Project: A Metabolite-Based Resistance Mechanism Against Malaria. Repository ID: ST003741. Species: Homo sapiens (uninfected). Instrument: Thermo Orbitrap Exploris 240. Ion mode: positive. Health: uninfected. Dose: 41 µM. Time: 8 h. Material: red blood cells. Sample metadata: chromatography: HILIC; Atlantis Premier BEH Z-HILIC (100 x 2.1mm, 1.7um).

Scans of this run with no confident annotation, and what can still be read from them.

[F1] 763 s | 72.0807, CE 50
40.4647 71
44.0496 91 C2H6N+
48.3541 68
55.0543 331 C4H7+
72.0808 999 precursor
Result: Ion C4H10N+, likely [M+H]+ of C4H9N; structure open.
Chance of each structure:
Pyrrolidine, C1CCNC1 as [M+H]+, p=0.22
1-aminobutan-2-ol, CCC(O)CN as [M+H-H2O]+, p=0.03
not listed, p=0.75

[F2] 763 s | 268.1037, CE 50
61.3581 101
62.2680 92
68.2426 92
136.0616 999 C5H6N5+
Result: Ion formula C10H14N5O4+; adduct and structure open. This scan alone may not settle the call.
Chance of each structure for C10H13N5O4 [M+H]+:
2-(hydroxymethyl)-5-(2-imino-1H-purin-9-yl)oxolane-3,4-diol, N=c1nc2c(c[nH]1)ncn2C1OC(CO)C(O)C1O, p=0.14
2-(6-aminopurin-9-yl)oxane-3,4,5-triol, Nc1ncnc2c1ncn2C1OCC(O)C(O)C1O, p=0.04
Nc1nncc2c1ncn2C1OC(CO)C(O)C1O, p=0.04
Adenosine, Nc1ncnc2c1ncn2C1OC(CO)C(O)C1O, p=0.04
not listed, p=0.74

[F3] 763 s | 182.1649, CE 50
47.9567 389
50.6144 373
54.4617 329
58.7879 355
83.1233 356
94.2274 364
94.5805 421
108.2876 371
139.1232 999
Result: Ion formula C10H20N3+; adduct and structure open. This scan alone may not settle the call. Some main peaks are unassigned, so the spectrum may be mixed.

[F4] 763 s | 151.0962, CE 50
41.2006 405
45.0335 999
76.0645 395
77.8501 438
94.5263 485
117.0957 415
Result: Ion C6H15O4+, likely [M+H]+ of C6H14O4; structure open. Some main peaks are unassigned, so the spectrum may be mixed.

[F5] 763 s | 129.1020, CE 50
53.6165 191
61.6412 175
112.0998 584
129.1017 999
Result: Ion formula C6H13N2O+; adduct and structure open. This scan alone may not settle the call.
Chance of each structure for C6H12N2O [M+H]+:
1-oxido-4-aza-1-azoniabicyclo[2.2.2]octane, [O-][N+]12CCN(CC1)CC2, p=0.32
not listed, p=0.68

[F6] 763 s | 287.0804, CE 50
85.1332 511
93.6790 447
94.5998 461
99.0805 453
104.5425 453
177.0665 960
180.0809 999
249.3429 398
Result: Ion formula probably C9H21O6P2+. This scan alone may not settle the call.

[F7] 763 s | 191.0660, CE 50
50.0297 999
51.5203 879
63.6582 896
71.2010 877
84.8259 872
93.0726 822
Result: Ion formula probably C6H11N2O5+. This scan alone may not settle the call. Some main peaks are unassigned, so the spectrum may be mixed. The spectrum may be mixed.

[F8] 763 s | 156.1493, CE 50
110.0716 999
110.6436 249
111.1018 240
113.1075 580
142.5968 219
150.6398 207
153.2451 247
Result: Ion formula C8H18N3+; adduct and structure open. This scan alone may not settle the call. Some main peaks are unassigned, so the spectrum may be mixed. The spectrum may be mixed.
